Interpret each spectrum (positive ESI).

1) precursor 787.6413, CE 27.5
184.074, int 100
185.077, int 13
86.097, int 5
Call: Tentative composition C45H89NO7P+. The spectrum may be mixed. Eluted at 16.7 min.

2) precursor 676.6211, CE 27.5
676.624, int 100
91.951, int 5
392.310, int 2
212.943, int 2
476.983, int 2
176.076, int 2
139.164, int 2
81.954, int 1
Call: The ion is C41H83NNaO4+. This ion alone may not settle the call. Eluted at 16.8 min.

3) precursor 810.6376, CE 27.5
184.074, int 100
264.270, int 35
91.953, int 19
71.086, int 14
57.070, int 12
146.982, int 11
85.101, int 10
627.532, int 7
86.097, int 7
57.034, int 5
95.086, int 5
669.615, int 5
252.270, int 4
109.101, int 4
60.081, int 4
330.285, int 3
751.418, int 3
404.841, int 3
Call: Tentative composition C47H89NO7P+. (p = 0.72) The spectrum may be mixed. Eluted at 16.7 min.
Annotated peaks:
m/z 627.532 C41H71O4+
m/z 264.270 C18H34N+
m/z 252.270 C17H34N+
m/z 184.074 C5H15NO4P+
m/z 95.086 C7H11+
m/z 86.097 C5H12N+
m/z 85.101 C6H13+
m/z 71.086 C5H11+
m/z 57.070 C4H9+
m/z 57.034 C3H5O+

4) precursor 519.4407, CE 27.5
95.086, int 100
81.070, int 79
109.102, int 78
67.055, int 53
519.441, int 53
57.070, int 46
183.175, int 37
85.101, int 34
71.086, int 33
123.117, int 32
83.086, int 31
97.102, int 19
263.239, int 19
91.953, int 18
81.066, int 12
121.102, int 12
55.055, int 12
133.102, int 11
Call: Likely formula C33H62O6 ([M+H-2H2O]+, ion C33H59O4+). Class: Glycerolipids. (p = 0.75). Eluted at 16.8 min.
Annotated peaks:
m/z 519.441 C33H59O4+ (precursor)
m/z 263.239 C18H31O+
m/z 183.175 C12H23O+
m/z 133.102 C10H13+
m/z 123.117 C9H15+
m/z 121.102 C9H13+
m/z 109.102 C8H13+
m/z 97.102 C7H13+
m/z 95.086 C7H11+
m/z 85.101 C6H13+
m/z 83.086 C6H11+
m/z 81.070 C6H9+
m/z 71.086 C5H11+
m/z 67.055 C5H7+
m/z 57.070 C4H9+
m/z 55.055 C4H7+

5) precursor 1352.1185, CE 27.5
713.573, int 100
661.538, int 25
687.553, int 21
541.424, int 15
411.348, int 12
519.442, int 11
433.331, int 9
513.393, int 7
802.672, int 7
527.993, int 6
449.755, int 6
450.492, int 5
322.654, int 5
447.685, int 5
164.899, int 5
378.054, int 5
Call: The ion is C82H152NaO12+. This ion alone may not settle the call. Some main peaks are unassigned, so the spectrum may be mixed. Eluted at 16.7 min.

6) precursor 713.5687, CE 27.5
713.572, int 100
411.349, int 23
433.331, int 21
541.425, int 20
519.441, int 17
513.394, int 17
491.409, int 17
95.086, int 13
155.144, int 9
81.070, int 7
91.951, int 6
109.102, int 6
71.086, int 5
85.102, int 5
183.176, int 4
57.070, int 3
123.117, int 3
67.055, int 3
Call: Tentative composition C43H78NaO6+. Eluted at 16.8 min.
Annotated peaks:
m/z 713.572 C43H78NaO6+ (precursor)
m/z 541.425 C33H58NaO4+
m/z 513.394 C31H54NaO4+
m/z 183.176 C12H23O+
m/z 155.144 C10H19O+
m/z 123.117 C9H15+
m/z 109.102 C8H13+
m/z 95.086 C7H11+
m/z 85.102 C6H13+
m/z 81.070 C6H9+
m/z 71.086 C5H11+
m/z 67.055 C5H7+
m/z 57.070 C4H9+

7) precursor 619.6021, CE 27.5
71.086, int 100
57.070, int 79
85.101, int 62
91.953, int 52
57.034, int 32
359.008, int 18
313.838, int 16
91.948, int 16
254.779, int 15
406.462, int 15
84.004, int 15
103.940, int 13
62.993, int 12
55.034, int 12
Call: Tentative composition C41H79O3+. This ion alone may not settle the call. (p = 0.69). Eluted at 16.7 min.
Annotated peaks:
m/z 85.101 C6H13+
m/z 71.086 C5H11+
m/z 57.070 C4H9+
m/z 57.034 C3H5O+

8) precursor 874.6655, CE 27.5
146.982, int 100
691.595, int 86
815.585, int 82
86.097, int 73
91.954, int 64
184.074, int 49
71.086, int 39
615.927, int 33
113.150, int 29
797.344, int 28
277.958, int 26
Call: Likely the lipid PC O-42:4 (C50H94NO7P, [M+Na]+). This ion alone may not settle the call. (p = 0.81). Eluted at 16.7 min.
Annotated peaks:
m/z 146.982 C2H5NaO4P+
m/z 86.097 C5H12N+
m/z 71.086 C5H11+

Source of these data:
Sample origin: Mus musculus
Mass spectrometer: Thermo Q Exactive Orbitrap
Study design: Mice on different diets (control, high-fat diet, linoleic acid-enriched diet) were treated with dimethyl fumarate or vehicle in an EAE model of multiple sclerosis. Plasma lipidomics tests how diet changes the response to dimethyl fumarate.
This injection: medium: linoleic acid-enriched diet; treatment: vehicle; material: blood plasma; diet: LA; sample source: Plasma
Title: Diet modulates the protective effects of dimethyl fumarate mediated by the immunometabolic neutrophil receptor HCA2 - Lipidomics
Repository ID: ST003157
